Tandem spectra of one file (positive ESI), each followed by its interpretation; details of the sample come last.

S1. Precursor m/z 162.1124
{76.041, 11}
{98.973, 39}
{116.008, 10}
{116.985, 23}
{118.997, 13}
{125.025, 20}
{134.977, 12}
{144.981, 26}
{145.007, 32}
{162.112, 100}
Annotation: Likely inorganic or metal-containing ion. A better scan would help confirm this. (p = 0.73). Retention 2.6 min.

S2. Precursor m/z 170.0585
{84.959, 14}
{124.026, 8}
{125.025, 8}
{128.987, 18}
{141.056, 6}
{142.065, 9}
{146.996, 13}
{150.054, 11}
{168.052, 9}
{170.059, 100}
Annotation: Ion formula C11H8NO+; adduct and structure open. A better scan would help confirm this. Retention 2.8 min.

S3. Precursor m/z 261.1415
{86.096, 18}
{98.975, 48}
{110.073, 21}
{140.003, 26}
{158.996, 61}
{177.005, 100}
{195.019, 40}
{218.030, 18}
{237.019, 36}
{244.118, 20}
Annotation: Tentative composition C11H21N2O5+. A better scan would help confirm this. Some main peaks are unassigned, so the spectrum may be mixed. Retention 3.0 min.

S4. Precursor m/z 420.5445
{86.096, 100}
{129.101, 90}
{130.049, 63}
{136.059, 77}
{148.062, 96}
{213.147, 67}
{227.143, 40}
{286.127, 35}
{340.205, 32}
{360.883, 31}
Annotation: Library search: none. No confident formula. Low-mass fragments fit 86.096 C5H12N+. Often a marker: 86.096 (leucine or isoleucine immonium); isomers are possible. Retention 3.6 min.

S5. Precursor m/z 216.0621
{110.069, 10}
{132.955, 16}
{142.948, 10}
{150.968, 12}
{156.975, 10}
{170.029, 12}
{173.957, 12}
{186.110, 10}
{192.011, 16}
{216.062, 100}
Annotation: Ion formula C10H11NNaO3+; adduct and structure open. Another ion of the same compound would help confirm this. Retention 3.7 min.

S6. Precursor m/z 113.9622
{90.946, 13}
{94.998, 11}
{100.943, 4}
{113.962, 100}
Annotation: Likely inorganic or metal-containing ion. A better scan would help confirm this. (p = 0.56). Retention 3.9 min.

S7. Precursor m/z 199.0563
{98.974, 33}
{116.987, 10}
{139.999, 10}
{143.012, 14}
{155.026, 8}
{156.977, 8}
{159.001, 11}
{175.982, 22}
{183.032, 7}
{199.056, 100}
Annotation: Tentative composition C7H12NaO5+. Another ion of the same compound would help confirm this. Retention 4.0 min.

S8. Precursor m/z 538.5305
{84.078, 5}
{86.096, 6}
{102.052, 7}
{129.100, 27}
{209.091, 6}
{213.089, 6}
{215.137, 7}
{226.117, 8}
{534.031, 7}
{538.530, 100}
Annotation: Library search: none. No confident formula. Low-mass fragments fit 86.096 C5H12N+. Often a marker: 86.096 (leucine or isoleucine immonium); isomers are possible. Retention 4.2 min.

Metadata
Source: Mus musculus
Acquired on: maXis
Preparation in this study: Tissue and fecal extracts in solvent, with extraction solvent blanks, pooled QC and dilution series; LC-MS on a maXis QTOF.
Project: CalTech murine model autism study
Keywords: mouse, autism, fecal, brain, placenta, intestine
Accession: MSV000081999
